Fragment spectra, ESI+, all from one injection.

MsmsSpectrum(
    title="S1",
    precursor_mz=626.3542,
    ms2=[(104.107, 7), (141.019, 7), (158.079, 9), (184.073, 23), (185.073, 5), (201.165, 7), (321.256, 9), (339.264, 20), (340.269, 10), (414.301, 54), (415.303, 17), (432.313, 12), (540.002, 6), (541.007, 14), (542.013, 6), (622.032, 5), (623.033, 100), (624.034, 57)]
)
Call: Likely formula C32H51NO11 ([M+H]+, ion C32H52NO11+). Much of the strong signal is not assigned to this ion. tR 4.8 min.

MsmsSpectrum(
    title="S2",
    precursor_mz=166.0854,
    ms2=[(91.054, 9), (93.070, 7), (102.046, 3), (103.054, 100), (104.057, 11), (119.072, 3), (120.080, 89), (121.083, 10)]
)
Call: Tentatively Phenylalanine, NC(Cc1ccccc1)C(=O)O (C9H11NO2, [M+H]+). Estimated probability 0.67. tR 0.5 min.
Chance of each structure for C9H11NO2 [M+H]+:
  Phenylalanine, NC(Cc1ccccc1)C(=O)O (67%)
  something else (33%)
Assigned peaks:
  91.054: C7H7+ (C2H5NO2 lost)
  93.070: C7H9+ (C2H3NO2 lost)
  103.054: C8H7+ (CH5NO2 lost)
  120.080: C8H10N+ (CH2O2 lost)

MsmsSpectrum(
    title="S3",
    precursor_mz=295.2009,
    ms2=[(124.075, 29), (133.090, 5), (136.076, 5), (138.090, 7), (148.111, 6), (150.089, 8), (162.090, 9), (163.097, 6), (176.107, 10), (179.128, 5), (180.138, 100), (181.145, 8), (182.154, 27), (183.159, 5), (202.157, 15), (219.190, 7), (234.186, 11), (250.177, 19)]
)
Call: Tentative composition C16H27N2O3+. Estimated probability 0.67. tR 4.2 min.
Chance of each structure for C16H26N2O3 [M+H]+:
  O=C1CCCC2C3CCCN4CCCC(C34)C(C(O)O)N12 (6%)
  CCCCC12CN(C(C)=O)CC(C)(CN(C(C)=O)C1)C2=O (5%)
  something else (89%)
Assigned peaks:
  124.075: C7H10NO+
  136.076: C8H10NO+
  138.090: C8H12NO+
  148.111: C10H14N+
  162.090: C10H12NO+
  176.107: C11H14NO+
  180.138: C11H18NO+
  182.154: C11H20NO+
  202.157: C14H20N+ (C2H7NO3 lost)

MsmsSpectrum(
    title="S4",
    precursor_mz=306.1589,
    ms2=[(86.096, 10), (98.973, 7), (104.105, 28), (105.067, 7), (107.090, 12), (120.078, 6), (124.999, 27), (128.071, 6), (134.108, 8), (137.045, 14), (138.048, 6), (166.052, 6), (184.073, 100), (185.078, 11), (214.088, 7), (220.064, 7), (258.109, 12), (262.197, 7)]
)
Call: Small ions: 128.071 C6H10NO2+, 86.096 C5H12N+. tR 3.9 min.

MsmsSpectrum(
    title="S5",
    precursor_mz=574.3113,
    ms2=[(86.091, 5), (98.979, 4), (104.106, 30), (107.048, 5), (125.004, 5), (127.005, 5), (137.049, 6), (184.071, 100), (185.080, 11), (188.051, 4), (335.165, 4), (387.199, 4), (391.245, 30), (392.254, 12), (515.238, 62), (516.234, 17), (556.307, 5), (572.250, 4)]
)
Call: Tentative composition C26H50NNaO9P+. This ion alone may not settle the call. Estimated probability 0.84. tR 4.6 min.
Assigned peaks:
  104.106: C5H14NO+
  107.048: C7H7O+
  185.080: C9H13O4+
  515.238: C23H41NaO9P+ (C3H9N lost)

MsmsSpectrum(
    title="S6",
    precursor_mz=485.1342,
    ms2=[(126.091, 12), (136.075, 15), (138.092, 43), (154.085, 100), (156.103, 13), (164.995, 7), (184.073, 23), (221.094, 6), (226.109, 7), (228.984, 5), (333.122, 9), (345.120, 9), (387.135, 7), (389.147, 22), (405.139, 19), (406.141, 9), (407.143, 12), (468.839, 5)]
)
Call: Likely metal adduct ion. Estimated probability 0.54. tR 2.7 min.

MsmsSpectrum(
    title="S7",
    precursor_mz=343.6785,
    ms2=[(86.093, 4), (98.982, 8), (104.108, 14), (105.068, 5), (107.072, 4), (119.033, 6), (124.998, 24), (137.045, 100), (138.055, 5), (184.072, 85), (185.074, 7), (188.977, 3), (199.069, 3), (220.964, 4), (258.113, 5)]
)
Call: Small ions: 138.055 C7H8NO2+, 137.045 C5H5N4O+. tR 4.4 min.

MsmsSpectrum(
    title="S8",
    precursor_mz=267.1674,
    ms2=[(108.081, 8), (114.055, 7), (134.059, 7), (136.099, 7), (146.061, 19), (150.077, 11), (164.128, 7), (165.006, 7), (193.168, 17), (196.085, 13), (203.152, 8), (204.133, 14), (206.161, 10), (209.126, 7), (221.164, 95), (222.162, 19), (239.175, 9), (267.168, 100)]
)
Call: Small ions: 164.128 C7H18NO3+, 114.055 C5H8NO2+. tR 3.7 min.

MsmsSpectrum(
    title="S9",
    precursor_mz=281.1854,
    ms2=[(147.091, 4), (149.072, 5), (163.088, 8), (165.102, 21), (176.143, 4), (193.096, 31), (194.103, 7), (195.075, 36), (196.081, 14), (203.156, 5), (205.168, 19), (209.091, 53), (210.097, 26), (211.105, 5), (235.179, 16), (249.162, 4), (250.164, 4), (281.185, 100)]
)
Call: Tentative composition C15H25N2O3+. Estimated probability 0.67. tR 3.9 min.
Assigned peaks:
  147.091: C9H11N2+
  165.102: C9H13N2O+
  176.143: C12H18N+
  193.096: C10H13N2O2+ (C5H12O lost)
  195.075: C9H11N2O3+ (C6H14 lost)
  209.091: C10H13N2O3+ (C5H12 lost)
  235.179: C14H23N2O+ (CH2O2 lost)
  281.185: C15H25N2O3+ (precursor)

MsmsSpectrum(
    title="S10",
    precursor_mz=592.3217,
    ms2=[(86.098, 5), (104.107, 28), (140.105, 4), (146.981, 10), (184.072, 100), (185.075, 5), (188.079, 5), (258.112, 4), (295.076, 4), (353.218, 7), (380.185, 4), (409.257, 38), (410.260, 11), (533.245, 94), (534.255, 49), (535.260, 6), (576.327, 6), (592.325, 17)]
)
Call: Ranked ion formulas (unconfirmed): C30H46N3O9+ (score 0.19, explains 82%). Small ions: 104.107 C5H14NO+. Often a marker: 104.107 (choline); isomers are possible. tR 4.1 min.

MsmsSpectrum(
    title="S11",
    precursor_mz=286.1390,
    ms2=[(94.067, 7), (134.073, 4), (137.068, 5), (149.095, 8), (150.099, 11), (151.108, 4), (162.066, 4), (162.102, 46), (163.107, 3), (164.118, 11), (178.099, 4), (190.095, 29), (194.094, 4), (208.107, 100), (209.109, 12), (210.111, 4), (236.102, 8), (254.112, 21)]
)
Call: Ranked ion formulas (unconfirmed): C12H20N3O5+ (score 0.27, explains 64%). Mass differences fit CH4O to 254.112. tR 0.6 min.

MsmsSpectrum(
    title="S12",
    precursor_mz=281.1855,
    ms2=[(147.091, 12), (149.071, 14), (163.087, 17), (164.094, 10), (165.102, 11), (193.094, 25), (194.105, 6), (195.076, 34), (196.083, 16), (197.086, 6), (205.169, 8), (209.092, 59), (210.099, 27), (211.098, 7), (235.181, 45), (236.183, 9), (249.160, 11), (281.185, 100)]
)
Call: Tentative composition C15H25N2O3+. Estimated probability 0.67. tR 3.8 min.
Assigned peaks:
  147.091: C9H11N2+
  149.071: C8H9N2O+
  164.094: C9H12N2O+•
  165.102: C9H13N2O+
  195.076: C9H11N2O3+ (C6H14 lost)
  196.083: C9H12N2O3+•
  205.169: C13H21N2+ (C2H4O3 lost)
  209.092: C10H13N2O3+ (C5H12 lost)
  210.099: C10H14N2O3+•
  249.160: C14H21N2O2+ (CH4O lost)
  281.185: C15H25N2O3+ (precursor)

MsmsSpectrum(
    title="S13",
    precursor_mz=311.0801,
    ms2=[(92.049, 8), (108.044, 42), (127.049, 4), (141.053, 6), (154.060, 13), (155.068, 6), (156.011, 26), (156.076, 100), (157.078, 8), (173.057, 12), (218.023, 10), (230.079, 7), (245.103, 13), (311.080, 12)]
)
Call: [M+H]+ of C12H14N4O4S, probably Sulfadimethoxine, COc1cc(NS(=O)(=O)c2ccc(N)cc2)nc(OC)n1. Class: Benzene and substituted derivatives. Estimated probability 0.78. tR 3.8 min.
Chance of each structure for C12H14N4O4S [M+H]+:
  Sulfadimethoxine, COc1cc(NS(=O)(=O)c2ccc(N)cc2)nc(OC)n1 (78%)
  sulphamoprine, COc1cc(OC)nc(NS(=O)(=O)c2ccc(N)cc2)n1 (9%)
  Sulfadoxine, COc1ncnc(NS(=O)(=O)c2ccc(N)cc2)c1OC (5%)
  something else (8%)
Assigned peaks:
  92.049: C6H6N+ from *c1ccc(N)cc1
  108.044: C6H6NO+
  127.049: C5H7N2O2+
  154.060: C6H8N3O2+ from *Nc1cc(OC)nc(OC)n1
  156.011: C6H6NO2S+ from *S(=O)(=O)c1ccc(N)cc1
  156.076: C6H10N3O2+ from *Nc1cc(OC)nc(OC)n1
  173.057: C9H7N3O+•
  218.023: C6H8N3O4S+ from *S(=O)(=O)Nc1cc(OC)nc(OC)n1
  245.103: C12H13N4O2+ (H2O2S lost)
  311.080: C12H15N4O4S+ (precursor)

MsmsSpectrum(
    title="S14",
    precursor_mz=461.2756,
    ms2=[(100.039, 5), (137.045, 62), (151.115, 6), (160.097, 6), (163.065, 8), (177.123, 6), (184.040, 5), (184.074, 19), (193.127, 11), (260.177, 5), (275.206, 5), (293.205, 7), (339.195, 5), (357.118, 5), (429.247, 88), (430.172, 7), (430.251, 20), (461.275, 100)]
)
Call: Small ions: 100.039 C4H6NO2+. tR 5.0 min.

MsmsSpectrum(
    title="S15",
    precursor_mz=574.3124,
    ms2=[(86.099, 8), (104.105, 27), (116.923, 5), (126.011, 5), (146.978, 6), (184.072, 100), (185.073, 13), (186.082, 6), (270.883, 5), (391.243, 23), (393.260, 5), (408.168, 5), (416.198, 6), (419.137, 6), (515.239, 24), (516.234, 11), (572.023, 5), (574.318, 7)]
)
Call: Tentative composition C26H50NNaO9P+. This ion alone may not settle the call. Estimated probability 0.80. tR 4.7 min.
Assigned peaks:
  391.243: C21H36NaO5+
  393.260: C21H38NaO5+

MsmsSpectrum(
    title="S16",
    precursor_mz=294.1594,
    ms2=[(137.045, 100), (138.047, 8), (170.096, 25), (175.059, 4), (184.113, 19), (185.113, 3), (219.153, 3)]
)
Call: Tentative composition C18H20N3O+. Much of the strong signal is not assigned to this ion. tR 3.5 min.

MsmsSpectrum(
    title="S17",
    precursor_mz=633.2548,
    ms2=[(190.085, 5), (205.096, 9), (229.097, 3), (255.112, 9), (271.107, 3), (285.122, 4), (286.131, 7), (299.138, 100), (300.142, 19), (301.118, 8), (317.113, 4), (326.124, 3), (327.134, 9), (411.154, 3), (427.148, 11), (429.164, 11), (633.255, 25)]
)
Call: Tentative composition C33H37N4O9+. Estimated probability 0.66. tR 5.2 min.
Assigned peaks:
  190.085: C11H12NO2+
  205.096: C11H13N2O2+
  255.112: C15H15N2O2+
  299.138: C17H19N2O3+
  301.118: C16H17N2O4+
  327.134: C18H19N2O4+
  427.148: C22H23N2O7+
  429.164: C22H25N2O7+
  633.255: C33H37N4O9+ (precursor)

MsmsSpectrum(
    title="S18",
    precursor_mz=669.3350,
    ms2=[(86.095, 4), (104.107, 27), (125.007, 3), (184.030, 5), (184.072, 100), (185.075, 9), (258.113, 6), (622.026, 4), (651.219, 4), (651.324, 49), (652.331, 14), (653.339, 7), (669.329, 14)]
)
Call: Ranked ion formulas (unconfirmed): C36H49N2O10+ (score 0.31, explains 84%). Mass differences fit H2O to 651.324. Small ions: 104.107 C5H14NO+. Often a marker: 104.107 (choline); isomers are possible. tR 4.3 min.

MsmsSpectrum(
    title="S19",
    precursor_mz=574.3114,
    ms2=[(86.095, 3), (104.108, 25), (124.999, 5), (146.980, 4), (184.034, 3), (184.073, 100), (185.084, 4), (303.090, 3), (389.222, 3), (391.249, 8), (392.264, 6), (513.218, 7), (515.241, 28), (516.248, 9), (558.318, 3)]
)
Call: Tentative composition C26H50NNaO9P+. This ion alone may not settle the call. Estimated probability 0.76. tR 4.9 min.
Assigned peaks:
  104.108: C5H14NO+
  146.980: C2H5NaO4P+

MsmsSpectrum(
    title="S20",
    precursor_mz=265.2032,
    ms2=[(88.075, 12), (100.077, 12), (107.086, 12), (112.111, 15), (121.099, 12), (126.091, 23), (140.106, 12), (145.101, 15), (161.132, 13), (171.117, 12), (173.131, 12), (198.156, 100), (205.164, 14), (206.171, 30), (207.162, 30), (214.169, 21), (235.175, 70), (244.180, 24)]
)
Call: Small ions: 126.091 C7H12NO+, 112.111 C7H14N+, 88.075 C4H10NO+. tR 3.3 min.

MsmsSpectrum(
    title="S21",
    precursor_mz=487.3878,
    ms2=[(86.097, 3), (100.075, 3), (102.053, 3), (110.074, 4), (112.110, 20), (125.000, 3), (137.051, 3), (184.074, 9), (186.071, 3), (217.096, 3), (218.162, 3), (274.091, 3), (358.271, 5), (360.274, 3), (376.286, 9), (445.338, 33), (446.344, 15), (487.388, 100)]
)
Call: Small ions: 100.075 C5H10NO+, 86.097 C5H12N+. tR 3.3 min.

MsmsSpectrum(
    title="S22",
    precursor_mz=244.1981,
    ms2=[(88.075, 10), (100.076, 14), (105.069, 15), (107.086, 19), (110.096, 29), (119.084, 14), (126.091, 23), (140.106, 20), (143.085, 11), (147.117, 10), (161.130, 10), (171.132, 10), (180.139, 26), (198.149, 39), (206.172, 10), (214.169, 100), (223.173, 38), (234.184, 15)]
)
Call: No confident match or formula. tR 3.2 min.

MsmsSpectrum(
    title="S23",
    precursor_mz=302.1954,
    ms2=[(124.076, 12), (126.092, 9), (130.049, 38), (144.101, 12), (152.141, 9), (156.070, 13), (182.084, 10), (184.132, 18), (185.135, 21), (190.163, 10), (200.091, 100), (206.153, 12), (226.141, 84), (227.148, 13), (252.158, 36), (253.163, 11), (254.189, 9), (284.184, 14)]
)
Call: Likely formula C15H27NO5 ([M+H]+, ion C15H28NO5+). Estimated probability 0.77. tR 3.6 min.
Assigned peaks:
  124.076: C7H10NO+
  130.049: C5H8NO3+
  144.101: C7H14NO2+
  184.132: C10H18NO2+
  200.091: C9H14NO4+
  206.153: C13H20NO+ (C2H8O4 lost)
  252.158: C14H22NO3+ (CH6O2 lost)
  284.184: C15H26NO4+ (H2O lost)

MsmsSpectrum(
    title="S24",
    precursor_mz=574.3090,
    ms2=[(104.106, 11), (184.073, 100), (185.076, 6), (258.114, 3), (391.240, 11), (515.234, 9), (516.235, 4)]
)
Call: Tentative composition C26H50NNaO9P+. Class: Glycerophospholipids. This ion alone may not settle the call. Estimated probability 0.89. tR 4.7 min.
Assigned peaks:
  104.106: C5H14NO+
  515.234: C23H41NaO9P+ (C3H9N lost)

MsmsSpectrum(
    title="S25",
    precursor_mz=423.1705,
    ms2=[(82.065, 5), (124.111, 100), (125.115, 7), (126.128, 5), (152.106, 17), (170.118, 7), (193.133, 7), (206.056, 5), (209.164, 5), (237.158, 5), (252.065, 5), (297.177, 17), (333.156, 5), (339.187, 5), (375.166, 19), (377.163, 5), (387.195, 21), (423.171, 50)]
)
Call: Tentative composition C18H32ClN2O5S+. Class: Carboxylic acids and derivatives. Estimated probability 0.80. tR 3.4 min.
Chance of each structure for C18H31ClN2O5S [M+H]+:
  CCCC1=CC(C(=O)NC(C(C)Cl)C2OC(SC)C(O)C(O)C2O)N(C)C1 (10%)
  CSC1OC(C(NC(=O)C2NCC2CCC2CC2)C(C)Cl)C(O)C(O)C1O (10%)
  CCCC1CC(C(=O)NC(C(C)Cl)C2OC(SC)C(O)C(O)C2=O)N(C)C1 (6%)
  CSC1OC(C(NC(=O)C2CC(CC3CC3)CN2)C(C)Cl)C(O)C(O)C1O (5%)
  CCCC1=CCNC(C(=O)NC(C(C)Cl)C2OC(SC)C(O)C(O)C2O)C1 (4%)
  something else (65%)
Assigned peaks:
  82.065: C5H8N+
  124.111: C8H14N+
  152.106: C9H14NO+
  170.118: C9H16NO2+
  193.133: C11H17N2O+
  206.056: C8H13ClNO3+
  209.164: C12H21N2O+
  237.158: C13H21N2O2+
  333.156: C15H26ClN2O4+ (C3H6OS lost)
  339.187: C15H32ClN2O2S+ (C3O3 lost)
  375.166: C17H28ClN2O5+ (CH4S lost)
  377.163: C17H30ClN2O3S+ (CH2O2 lost)
  387.195: C18H31N2O5S+ (HCl lost)
  423.171: C18H32ClN2O5S+ (precursor)

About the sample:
Organism: Homo sapiens
Acquired on: maXis
Study design: Plasma from patients with Staphylococcus aureus infection was profiled by untargeted LC-MS/MS to find infection biomarkers.
Material: plasma
Data set: S aureus infection biomarkers
MassIVE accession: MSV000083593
